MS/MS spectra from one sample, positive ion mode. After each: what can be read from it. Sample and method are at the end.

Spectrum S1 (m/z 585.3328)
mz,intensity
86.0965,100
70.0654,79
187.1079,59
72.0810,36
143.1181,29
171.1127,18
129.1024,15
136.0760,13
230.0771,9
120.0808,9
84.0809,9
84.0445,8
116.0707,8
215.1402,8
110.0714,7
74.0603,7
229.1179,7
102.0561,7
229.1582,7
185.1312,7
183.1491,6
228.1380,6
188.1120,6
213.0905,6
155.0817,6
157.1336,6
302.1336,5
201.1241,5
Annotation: By mass alone: 120.0808 C8H10N+, 116.0707 C5H10NO2+, 102.0561 C4H8NO2+, 86.0965 C5H12N+, 84.0809 C5H10N+, 84.0445 C4H6NO+, 74.0603 C3H8NO+, 72.0810 C4H10N+, 70.0654 C4H8N+. Observed at 2.5 min.

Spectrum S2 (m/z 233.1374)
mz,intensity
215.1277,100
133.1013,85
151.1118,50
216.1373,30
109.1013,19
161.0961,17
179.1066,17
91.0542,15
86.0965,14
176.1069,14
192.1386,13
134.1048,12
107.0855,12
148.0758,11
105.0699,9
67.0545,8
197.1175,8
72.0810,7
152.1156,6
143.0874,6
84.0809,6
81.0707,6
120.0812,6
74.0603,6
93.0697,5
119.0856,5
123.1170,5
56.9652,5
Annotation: Precursor loses H2O to 215.1277, 3 H2O to 179.1066. By mass alone: 133.1013 C10H13+, 120.0812 C8H10N+, 119.0856 C9H11+, 109.1013 C8H13+, 107.0855 C8H11+, 105.0699 C8H9+, 93.0697 C7H9+, 91.0542 C7H7+, 86.0965 C5H12N+, 84.0809 C5H10N+, 81.0707 C6H9+, 74.0603 C3H8NO+, 72.0810 C4H10N+, 67.0545 C5H7+. Observed at 2.5 min.

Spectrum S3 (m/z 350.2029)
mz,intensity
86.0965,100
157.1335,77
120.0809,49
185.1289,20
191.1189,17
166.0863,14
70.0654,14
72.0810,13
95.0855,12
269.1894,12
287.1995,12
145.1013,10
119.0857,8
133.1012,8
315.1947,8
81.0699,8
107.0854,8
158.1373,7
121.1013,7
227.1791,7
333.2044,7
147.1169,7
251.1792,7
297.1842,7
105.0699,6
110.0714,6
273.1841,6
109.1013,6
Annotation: By mass alone: 147.1169 C11H15+, 145.1013 C11H13+, 133.1012 C10H13+, 121.1013 C9H13+, 120.0809 C8H10N+, 119.0857 C9H11+, 109.1013 C8H13+, 107.0854 C8H11+, 105.0699 C8H9+, 95.0855 C7H11+, 86.0965 C5H12N+, 81.0699 C6H9+, 72.0810 C4H10N+, 70.0654 C4H8N+. Observed at 2.6 min.

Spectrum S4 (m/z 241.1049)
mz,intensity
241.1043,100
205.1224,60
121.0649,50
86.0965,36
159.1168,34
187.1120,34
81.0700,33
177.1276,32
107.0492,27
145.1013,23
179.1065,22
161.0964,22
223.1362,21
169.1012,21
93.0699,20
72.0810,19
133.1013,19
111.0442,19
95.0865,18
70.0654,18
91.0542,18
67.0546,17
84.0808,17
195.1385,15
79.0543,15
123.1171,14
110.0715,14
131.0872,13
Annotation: By mass alone: 169.1012 C13H13+, 95.0865 C7H11+, 91.0542 C7H7+, 86.0965 C5H12N+, 84.0808 C5H10N+, 81.0700 C6H9+, 79.0543 C6H7+, 72.0810 C4H10N+, 70.0654 C4H8N+, 67.0546 C5H7+. Observed at 2.6 min.

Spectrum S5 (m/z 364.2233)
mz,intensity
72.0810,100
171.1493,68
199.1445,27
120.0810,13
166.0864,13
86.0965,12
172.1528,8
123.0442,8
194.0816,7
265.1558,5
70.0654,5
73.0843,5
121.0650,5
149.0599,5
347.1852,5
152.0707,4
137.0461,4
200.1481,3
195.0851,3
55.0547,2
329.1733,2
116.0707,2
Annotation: Likely Val-Val-Phe, CC(C)C(N)C(=O)NC(C(=O)NC(Cc1ccccc1)C(=O)O)C(C)C or a close isomer (C19H29N3O4, [M+H]+). Observed at 2.5 min.
Possible structures for C19H29N3O4 [M+H]+ (probability): Val-Val-Phe, CC(C)C(N)C(=O)NC(C(=O)NC(Cc1ccccc1)C(=O)O)C(C)C (0.74) | other (0.26)
Peak assignments: 70.0654 C4H8N+ | 72.0810 C4H10N+ | 86.0965 C5H12N+ | 120.0810 C8H10N+ | 121.0650 C8H9O+ | 123.0442 C7H7O2+ | 149.0599 C9H9O2+ | 166.0864 C9H12NO2+ | 171.1493 C9H19N2O+ | 194.0816 C10H12NO3+ | 199.1445 C10H19N2O2+ | 265.1558 C14H21N2O3+ loss of C5H9NO

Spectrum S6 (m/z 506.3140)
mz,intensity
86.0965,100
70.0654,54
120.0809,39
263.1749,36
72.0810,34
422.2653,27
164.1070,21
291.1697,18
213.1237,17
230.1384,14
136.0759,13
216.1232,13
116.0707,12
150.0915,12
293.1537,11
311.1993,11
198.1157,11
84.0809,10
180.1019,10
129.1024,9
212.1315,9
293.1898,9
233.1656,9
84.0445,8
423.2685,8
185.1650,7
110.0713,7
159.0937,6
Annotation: By mass alone: 120.0809 C8H10N+, 116.0707 C5H10NO2+, 86.0965 C5H12N+, 84.0809 C5H10N+, 84.0445 C4H6NO+, 72.0810 C4H10N+, 70.0654 C4H8N+. Observed at 2.5 min.

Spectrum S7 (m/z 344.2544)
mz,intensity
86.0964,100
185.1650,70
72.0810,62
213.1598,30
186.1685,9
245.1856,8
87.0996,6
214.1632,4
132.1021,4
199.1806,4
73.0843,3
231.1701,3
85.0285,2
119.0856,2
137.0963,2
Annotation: Tentatively Val-Leu-Ile, CCC(C)C(NC(=O)C(CC(C)C)NC(=O)C(N)C(C)C)C(=O)O or a related isomer (C17H33N3O4, [M+H]+). Observed at 2.6 min.
Possible structures for C17H33N3O4 [M+H]+ (probability): Val-Ile-Ile, CCC(C)C(NC(=O)C(NC(=O)C(N)C(C)C)C(C)CC)C(=O)O (0.06) | Val-Ile-Leu, CCC(C)C(NC(=O)C(N)C(C)C)C(=O)NC(CC(C)C)C(=O)O (0.04) | Val-Leu-Ile, CCC(C)C(NC(=O)C(CC(C)C)NC(=O)C(N)C(C)C)C(=O)O (0.03) | other (0.87)
Peak assignments: 72.0810 C4H10N+ | 86.0964 C5H12N+ | 132.1021 C6H14NO2+ | 185.1650 C10H21N2O+ | 213.1598 C11H21N2O2+ | 245.1856 C12H25N2O3+ loss of C5H9NO

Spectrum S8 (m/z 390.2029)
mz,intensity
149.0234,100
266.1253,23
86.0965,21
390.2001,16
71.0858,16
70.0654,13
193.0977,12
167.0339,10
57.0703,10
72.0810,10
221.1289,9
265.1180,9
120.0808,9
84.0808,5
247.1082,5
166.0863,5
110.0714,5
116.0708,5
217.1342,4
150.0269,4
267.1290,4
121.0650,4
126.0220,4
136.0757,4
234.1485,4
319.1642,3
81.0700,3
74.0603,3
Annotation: Candidate ion formulas, none certain: C20H28N3O5+, score 0.27. By mass alone: 120.0808 C8H10N+, 86.0965 C5H12N+, 84.0808 C5H10N+, 72.0810 C4H10N+, 71.0858 C5H11+, 70.0654 C4H8N+, 57.0703 C4H9+. Observed at 2.6 min.

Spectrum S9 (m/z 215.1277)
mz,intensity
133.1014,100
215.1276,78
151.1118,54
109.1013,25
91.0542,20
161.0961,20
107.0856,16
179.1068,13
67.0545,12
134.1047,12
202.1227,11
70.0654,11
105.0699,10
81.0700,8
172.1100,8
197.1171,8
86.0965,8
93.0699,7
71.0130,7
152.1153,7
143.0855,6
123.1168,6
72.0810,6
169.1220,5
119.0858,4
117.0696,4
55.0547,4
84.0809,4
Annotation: Precursor loses 2 H2O to 179.1068, 3 H2O to 161.0961, CH2O2 + H2O to 151.1118. By mass alone: 123.1168 C9H15+, 109.1013 C8H13+, 107.0856 C8H11+, 93.0699 C7H9+, 86.0965 C5H12N+, 81.0700 C6H9+, 72.0810 C4H10N+, 71.0130 C3H3O2+, 70.0654 C4H8N+, 67.0545 C5H7+. Observed at 2.5 min.

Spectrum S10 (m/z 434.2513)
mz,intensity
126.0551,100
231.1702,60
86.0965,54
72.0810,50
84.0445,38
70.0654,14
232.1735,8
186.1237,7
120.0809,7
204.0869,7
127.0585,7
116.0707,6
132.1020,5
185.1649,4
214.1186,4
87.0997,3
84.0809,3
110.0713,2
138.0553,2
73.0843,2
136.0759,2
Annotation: Likely formula C19H35N3O8 ([M+H]+, ion C19H36N3O8+). Observed at 2.6 min.
Peak assignments: 70.0654 C4H8N+ | 72.0810 C4H10N+ | 84.0445 C4H6NO+ | 86.0965 C5H12N+ | 116.0707 C5H10NO2+ | 120.0809 C8H10N+ | 126.0551 C6H8NO2+ | 132.1020 C6H14NO2+ | 186.1237 C8H16N3O2+ | 204.0869 C8H14NO5+ | 231.1702 C11H23N2O3+

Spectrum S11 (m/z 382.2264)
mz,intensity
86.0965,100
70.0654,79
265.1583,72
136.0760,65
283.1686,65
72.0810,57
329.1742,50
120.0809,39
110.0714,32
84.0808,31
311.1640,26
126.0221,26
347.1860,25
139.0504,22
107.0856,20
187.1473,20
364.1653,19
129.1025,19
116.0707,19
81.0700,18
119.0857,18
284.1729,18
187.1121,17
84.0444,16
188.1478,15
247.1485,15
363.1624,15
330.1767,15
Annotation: By mass alone: 120.0809 C8H10N+, 119.0857 C9H11+, 116.0707 C5H10NO2+, 107.0856 C8H11+, 86.0965 C5H12N+, 84.0808 C5H10N+, 84.0444 C4H6NO+, 81.0700 C6H9+, 72.0810 C4H10N+, 70.0654 C4H8N+. Observed at 2.5 min.

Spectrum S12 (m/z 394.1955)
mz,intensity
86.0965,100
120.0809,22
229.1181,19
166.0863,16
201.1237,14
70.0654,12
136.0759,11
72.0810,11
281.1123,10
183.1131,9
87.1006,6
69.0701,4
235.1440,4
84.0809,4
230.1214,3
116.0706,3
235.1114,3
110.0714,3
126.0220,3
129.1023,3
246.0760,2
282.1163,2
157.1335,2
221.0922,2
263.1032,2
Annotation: Likely formula C19H27N3O6 ([M+H]+, ion C19H28N3O6+). Observed at 2.5 min.
Possible structures for C19H27N3O6 [M+H]+ (probability): Ile-Asp-Phe, CCC(C)C(N)C(=O)NC(CC(=O)O)C(=O)NC(Cc1ccccc1)C(=O)O (0.30) | Leu-Asp-Phe, CC(C)CC(N)C(=O)NC(CC(=O)O)C(=O)NC(Cc1ccccc1)C(=O)O (0.12) | other (0.58)
Peak assignments: 69.0701 C5H9+ | 70.0654 C4H8N+ | 72.0810 C4H10N+ | 86.0965 C5H12N+ | 120.0809 C8H10N+ | 136.0759 C8H10NO+ | 166.0863 C9H12NO2+ | 183.1131 C9H15N2O2+ | 201.1237 C9H17N2O3+ | 229.1181 C10H17N2O4+ | 235.1440 C13H19N2O2+ | 281.1123 C13H17N2O5+

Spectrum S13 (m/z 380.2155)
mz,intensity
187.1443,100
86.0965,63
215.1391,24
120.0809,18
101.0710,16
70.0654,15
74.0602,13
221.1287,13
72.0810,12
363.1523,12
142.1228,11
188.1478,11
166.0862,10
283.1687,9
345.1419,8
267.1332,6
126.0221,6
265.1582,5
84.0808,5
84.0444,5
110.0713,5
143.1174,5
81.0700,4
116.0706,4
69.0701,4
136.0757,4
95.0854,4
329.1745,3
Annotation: Tentatively Thr-Ile-Phe, CCC(C)C(NC(=O)C(N)C(C)O)C(=O)NC(Cc1ccccc1)C(=O)O or a related isomer (C19H29N3O5, [M+H]+). Observed at 2.5 min.
Possible structures for C19H29N3O5 [M+H]+ (probability): Ile-Thr-Phe, CCC(C)C(N)C(=O)NC(C(=O)NC(Cc1ccccc1)C(=O)O)C(C)O (0.30) | Leu-Thr-Phe, CC(C)CC(N)C(=O)NC(C(=O)NC(Cc1ccccc1)C(=O)O)C(C)O (0.08) | Thr-Ile-Phe, CCC(C)C(NC(=O)C(N)C(C)O)C(=O)NC(Cc1ccccc1)C(=O)O (0.03) | other (0.59)
Peak assignments: 70.0654 C4H8N+ | 72.0810 C4H10N+ | 74.0602 C3H8NO+ | 81.0700 C6H9+ | 84.0444 C4H6NO+ | 84.0808 C5H10N+ | 86.0965 C5H12N+ | 101.0710 C4H9N2O+ | 110.0713 C5H8N3+ | 116.0706 C5H10NO2+ | 120.0809 C8H10N+ | 142.1228 C8H16NO+ | 143.1174 C7H15N2O+ | 166.0862 C9H12NO2+ | 187.1443 C9H19N2O2+ | 215.1391 C10H19N2O3+ | 221.1287 C12H17N2O2+ | 267.1332 C13H19N2O4+

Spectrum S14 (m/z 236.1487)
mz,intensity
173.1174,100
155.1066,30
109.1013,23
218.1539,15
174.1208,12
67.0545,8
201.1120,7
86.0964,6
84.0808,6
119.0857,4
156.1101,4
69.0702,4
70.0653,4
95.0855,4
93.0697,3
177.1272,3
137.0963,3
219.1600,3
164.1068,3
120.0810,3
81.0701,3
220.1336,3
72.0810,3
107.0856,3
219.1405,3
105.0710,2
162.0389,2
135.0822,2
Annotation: Likely formula C10H18O5 ([M+NH4]+, ion C10H22NO5+). A better scan would help confirm this. Observed at 2.6 min.
Possible structures for C10H18O5 [M+NH4]+ (probability): 2-Hydroxydecanedioic acid, O=C(O)CCCCCCCC(O)C(=O)O (0.22) | other (0.78)
Peak assignments: 67.0545 C5H7+ | 109.1013 C8H13+ | 119.0857 C9H11+ | 155.1066 C9H15O2+ loss of CH7NO3 | 173.1174 C9H17O3+ loss of CH5NO2 | 201.1120 C10H17O4+ loss of H2O + NH3

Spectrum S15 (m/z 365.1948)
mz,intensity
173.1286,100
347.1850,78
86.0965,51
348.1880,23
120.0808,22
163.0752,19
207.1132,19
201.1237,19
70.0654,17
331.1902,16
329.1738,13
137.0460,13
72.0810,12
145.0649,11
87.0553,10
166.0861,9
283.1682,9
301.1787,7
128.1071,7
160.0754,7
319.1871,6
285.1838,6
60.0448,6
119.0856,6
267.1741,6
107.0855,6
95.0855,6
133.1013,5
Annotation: Precursor loses H2O to 347.1850, 2 H2O to 329.1738. By mass alone: 133.1013 C10H13+, 120.0808 C8H10N+, 119.0856 C9H11+, 107.0855 C8H11+, 95.0855 C7H11+, 87.0553 C3H7N2O+, 86.0965 C5H12N+, 72.0810 C4H10N+, 70.0654 C4H8N+, 60.0448 C2H6NO+. Observed at 2.6 min.

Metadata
Organism or sample type: Mus musculus
Mass spectrometer: Q-Exactive
Preparation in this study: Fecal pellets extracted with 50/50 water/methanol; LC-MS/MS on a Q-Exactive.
Run details: medium: high-fat diet; cage: 2; extract: 50/50 water/methanol; latitude and longitude as deposited: 32.84 N, 117.26 W; treatment: intermittent hypoxia (IHH); setting: In chamber; dose: 8 weeks; material: feces; time: collection 13; genotype: LDLR knockout
Title: Mouse Fecal Metabolites
